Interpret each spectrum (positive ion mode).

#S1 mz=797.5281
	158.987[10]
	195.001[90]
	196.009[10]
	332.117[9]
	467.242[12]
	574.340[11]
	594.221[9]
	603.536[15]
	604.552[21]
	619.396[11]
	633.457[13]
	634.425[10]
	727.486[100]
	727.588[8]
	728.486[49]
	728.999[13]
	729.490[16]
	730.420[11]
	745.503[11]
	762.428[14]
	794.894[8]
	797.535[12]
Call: Tentative composition C42H79NaO10P+. tR 717 s.
Assigned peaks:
  467.242 = C21H40O9P+

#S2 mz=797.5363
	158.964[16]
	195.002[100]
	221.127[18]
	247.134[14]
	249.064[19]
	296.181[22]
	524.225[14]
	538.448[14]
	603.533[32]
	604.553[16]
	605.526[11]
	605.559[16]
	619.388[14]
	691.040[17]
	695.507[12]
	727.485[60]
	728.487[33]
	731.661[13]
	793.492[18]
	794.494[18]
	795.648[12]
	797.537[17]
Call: Tentative composition C42H79NaO10P+. tR 710 s.
Assigned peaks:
  797.537 = C42H79NaO10P+ (precursor)
  249.064 = C11H15NaO3P+
  247.134 = C15H19O3+
  195.002 = C3H9NaO6P+

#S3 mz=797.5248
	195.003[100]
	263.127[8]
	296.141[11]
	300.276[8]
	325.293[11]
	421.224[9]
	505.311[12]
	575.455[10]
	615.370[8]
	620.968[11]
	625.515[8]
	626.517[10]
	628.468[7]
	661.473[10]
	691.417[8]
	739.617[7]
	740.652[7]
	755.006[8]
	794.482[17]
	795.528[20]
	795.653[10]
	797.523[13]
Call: Tentative composition C42H79NaO10P+. Class: Glycerophospholipids. Estimated probability 0.57. tR 683 s.
Assigned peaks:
  797.523 = C42H79NaO10P+ (precursor)
  615.370 = C32H56O9P+

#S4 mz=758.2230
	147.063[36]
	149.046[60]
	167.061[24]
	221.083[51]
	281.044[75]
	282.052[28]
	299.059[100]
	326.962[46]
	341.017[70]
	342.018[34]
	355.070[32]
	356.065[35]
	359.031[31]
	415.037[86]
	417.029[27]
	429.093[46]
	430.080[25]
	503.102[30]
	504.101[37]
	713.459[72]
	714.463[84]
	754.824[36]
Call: Likely siloxane background ion. A better scan would help confirm this. Estimated probability 0.93. tR 707 s.

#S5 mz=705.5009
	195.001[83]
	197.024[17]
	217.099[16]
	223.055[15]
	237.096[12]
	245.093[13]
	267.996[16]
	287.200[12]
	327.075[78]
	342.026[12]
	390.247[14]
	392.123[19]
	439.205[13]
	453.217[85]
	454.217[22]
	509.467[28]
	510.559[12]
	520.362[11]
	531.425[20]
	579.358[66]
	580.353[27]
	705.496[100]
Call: Tentative composition C45H70O4P+. A better scan would help confirm this. Estimated probability 0.62. tR 710 s.
Assigned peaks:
  705.496 = C45H70O4P+ (precursor)
  579.358 = C36H52O4P+
  509.467 = C36H61O+
  453.217 = C27H34O4P+
  439.205 = C26H32O4P+
  327.075 = C18H16O4P+
  245.093 = C11H18O4P+
  217.099 = C10H18O3P+

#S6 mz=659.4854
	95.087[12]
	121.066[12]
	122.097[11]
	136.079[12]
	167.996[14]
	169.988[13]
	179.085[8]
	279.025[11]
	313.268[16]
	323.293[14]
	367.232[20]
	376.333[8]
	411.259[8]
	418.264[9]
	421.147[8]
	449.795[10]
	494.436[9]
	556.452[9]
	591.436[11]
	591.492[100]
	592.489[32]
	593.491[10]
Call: Small ions: 122.097 C8H12N+, 121.066 C8H9O+. tR 680 s.

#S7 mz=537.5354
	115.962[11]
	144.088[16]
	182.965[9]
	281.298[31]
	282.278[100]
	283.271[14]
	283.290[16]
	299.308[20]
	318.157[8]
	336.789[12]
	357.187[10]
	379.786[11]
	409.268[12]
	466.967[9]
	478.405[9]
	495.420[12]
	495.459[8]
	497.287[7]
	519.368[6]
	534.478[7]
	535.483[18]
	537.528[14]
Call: Tentative composition C34H69N2O2+. tR 678 s.

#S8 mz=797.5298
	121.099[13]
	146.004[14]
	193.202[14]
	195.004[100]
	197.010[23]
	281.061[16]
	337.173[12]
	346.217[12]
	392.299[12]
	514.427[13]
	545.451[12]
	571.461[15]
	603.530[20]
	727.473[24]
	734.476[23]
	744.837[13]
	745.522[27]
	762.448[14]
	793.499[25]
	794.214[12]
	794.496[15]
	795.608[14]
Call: Tentative composition C42H79NaO10P+. tR 706 s.

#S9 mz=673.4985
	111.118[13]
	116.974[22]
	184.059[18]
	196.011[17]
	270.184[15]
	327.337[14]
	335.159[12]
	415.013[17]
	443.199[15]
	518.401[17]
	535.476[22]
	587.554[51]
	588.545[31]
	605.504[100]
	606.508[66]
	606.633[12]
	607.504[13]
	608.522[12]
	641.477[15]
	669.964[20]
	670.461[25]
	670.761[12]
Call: Small ions: 111.118 C8H15+. tR 688 s.

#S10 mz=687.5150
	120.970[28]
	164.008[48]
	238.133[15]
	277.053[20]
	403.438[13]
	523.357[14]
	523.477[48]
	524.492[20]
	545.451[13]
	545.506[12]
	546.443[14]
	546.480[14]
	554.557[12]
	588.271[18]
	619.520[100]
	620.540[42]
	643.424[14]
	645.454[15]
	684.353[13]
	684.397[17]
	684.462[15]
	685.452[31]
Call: Likely inorganic or metal-containing ion. A better scan would help confirm this. Estimated probability 0.71. tR 710 s.

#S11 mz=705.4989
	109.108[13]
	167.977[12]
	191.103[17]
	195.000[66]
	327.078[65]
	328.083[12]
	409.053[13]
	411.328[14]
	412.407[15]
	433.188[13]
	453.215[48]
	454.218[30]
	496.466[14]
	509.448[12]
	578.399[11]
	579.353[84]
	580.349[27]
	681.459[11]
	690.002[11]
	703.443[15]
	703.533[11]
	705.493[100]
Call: Tentative composition C45H70O4P+. A better scan would help confirm this. tR 718 s.

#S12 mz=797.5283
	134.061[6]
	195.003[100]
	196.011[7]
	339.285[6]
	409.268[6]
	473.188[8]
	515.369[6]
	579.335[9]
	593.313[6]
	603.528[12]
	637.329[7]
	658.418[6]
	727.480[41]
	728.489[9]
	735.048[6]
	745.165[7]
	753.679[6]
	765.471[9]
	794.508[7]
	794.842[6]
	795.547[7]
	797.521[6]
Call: Tentative composition C42H79NaO10P+. tR 711 s.
Assigned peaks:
  797.521 = C42H79NaO10P+ (precursor)
  473.188 = C20H35NaO9P+
  339.285 = C19H40NaO3+
  195.003 = C3H9NaO6P+

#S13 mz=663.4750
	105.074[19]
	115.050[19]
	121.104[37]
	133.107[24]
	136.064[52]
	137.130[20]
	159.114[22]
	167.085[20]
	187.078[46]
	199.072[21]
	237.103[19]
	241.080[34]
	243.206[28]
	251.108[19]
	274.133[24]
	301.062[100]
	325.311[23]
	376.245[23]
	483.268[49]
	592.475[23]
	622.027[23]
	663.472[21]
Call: No annotation. tR 653 s.

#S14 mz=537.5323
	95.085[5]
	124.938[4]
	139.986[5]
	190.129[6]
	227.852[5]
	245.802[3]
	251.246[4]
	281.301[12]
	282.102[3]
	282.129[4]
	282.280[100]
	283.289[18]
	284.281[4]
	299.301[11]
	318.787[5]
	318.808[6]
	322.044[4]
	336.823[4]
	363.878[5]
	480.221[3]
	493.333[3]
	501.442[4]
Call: [M+H]+ of C34H68N2O2; a weak lead is N-[2-(hexadecanoylamino)ethyl]hexadecanamide, CCCCCCCCCCCCCCCC(=O)NCCNC(=O)CCCCCCCCCCCCCCC or something close to it. Class: Fatty Acyls. A better scan would help confirm this. Estimated probability 0.65. tR 662 s.
Assigned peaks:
  282.280 = C18H36NO+
  251.246 = C16H31N2+
  95.085 = C7H11+
Possible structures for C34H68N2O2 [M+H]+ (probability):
  0.65 N-[2-(hexadecanoylamino)ethyl]hexadecanamide, CCCCCCCCCCCCCCCC(=O)NCCNC(=O)CCCCCCCCCCCCCCC
  0.35 not listed

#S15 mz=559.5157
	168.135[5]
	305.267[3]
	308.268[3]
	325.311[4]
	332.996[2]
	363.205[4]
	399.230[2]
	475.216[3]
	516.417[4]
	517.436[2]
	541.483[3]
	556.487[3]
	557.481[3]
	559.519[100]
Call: Tentative composition C34H68N2NaO2+. Another ion of the same compound would help confirm this. tR 657 s.

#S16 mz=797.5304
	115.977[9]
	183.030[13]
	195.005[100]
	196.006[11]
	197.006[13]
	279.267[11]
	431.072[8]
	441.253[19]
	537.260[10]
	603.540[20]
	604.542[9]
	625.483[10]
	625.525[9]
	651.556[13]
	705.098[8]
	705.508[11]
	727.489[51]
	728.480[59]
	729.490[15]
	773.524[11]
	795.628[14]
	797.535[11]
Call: Tentative composition C42H79NaO10P+. tR 715 s.
Assigned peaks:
  797.535 = C42H79NaO10P+ (precursor)
  625.525 = C36H75NaO4P+
  197.006 = C6H6NaO6+
  183.030 = C8H7O5+

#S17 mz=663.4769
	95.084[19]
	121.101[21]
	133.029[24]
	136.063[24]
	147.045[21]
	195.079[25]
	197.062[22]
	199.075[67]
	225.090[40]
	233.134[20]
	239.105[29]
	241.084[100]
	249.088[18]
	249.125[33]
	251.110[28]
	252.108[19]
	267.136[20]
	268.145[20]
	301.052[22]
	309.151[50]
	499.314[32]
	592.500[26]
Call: Small ions: 121.101 C9H13+. tR 656 s.

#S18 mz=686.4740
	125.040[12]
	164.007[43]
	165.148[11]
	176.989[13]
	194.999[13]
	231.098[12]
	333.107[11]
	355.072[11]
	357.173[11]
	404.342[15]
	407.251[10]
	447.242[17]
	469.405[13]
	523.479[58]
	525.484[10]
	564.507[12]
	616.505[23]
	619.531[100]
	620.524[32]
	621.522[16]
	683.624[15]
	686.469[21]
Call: Tentative composition C35H70NNaO8P+. tR 709 s.

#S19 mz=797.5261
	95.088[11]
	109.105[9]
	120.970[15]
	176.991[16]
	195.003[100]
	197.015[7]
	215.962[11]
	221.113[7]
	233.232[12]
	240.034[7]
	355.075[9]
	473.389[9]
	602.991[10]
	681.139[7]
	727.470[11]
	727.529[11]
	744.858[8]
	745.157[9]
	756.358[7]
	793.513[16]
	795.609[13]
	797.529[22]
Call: Tentative composition C42H79NaO10P+. tR 705 s.
Assigned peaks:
  797.529 = C42H79NaO10P+ (precursor)
  221.113 = C11H18NaO3+
  195.003 = C3H9NaO6P+

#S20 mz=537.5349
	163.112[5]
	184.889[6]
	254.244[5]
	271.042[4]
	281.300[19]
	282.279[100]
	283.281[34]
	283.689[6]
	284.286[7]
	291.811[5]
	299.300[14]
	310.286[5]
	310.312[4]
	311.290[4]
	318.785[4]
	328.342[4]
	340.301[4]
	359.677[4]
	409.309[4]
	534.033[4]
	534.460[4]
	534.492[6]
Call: [M+H]+ of C34H68N2O2; a weak lead is N-[2-(hexadecanoylamino)ethyl]hexadecanamide, CCCCCCCCCCCCCCCC(=O)NCCNC(=O)CCCCCCCCCCCCCCC or something close to it. Class: Fatty Acyls. Estimated probability 0.52. tR 659 s.
Assigned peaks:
  282.279 = C18H36NO+
  163.112 = C11H15O+
Possible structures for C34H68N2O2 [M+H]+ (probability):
  0.40 N-[2-(hexadecanoylamino)ethyl]hexadecanamide, CCCCCCCCCCCCCCCC(=O)NCCNC(=O)CCCCCCCCCCCCCCC
  0.60 not listed

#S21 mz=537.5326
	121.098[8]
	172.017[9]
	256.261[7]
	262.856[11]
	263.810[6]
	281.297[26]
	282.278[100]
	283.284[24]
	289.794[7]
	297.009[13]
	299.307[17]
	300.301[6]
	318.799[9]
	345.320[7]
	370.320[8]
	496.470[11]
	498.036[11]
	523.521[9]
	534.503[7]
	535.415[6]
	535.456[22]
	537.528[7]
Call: Candidate ion formulas, none certain: C34H69N2O2+ (score 0.12, explains 42%). tR 677 s.

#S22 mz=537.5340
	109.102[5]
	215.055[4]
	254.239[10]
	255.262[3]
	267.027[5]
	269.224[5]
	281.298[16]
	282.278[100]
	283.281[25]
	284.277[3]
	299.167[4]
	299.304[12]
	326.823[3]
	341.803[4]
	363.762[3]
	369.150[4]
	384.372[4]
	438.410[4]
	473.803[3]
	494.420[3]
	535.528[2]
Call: [M+H]+ of C34H68N2O2; a weak lead is N-[2-(hexadecanoylamino)ethyl]hexadecanamide, CCCCCCCCCCCCCCCC(=O)NCCNC(=O)CCCCCCCCCCCCCCC or something close to it. A better scan would help confirm this. Estimated probability 0.67. tR 663 s.
Assigned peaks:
  299.304 = C18H39N2O+
  282.278 = C18H36NO+
  109.102 = C8H13+
Possible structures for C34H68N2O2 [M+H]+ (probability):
  0.67 N-[2-(hexadecanoylamino)ethyl]hexadecanamide, CCCCCCCCCCCCCCCC(=O)NCCNC(=O)CCCCCCCCCCCCCCC
  0.33 not listed

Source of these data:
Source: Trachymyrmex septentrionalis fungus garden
Acquired on: maXis
Material: fungus garden
Latitude and longitude as deposited: 33.01 N, 81.90 W
Extract: dichloromethane-methanol 2:1
Method: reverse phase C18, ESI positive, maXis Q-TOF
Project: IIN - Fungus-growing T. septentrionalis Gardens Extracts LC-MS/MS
Tags: Trachymyrmex septentrionalis, Fungus-growing ants
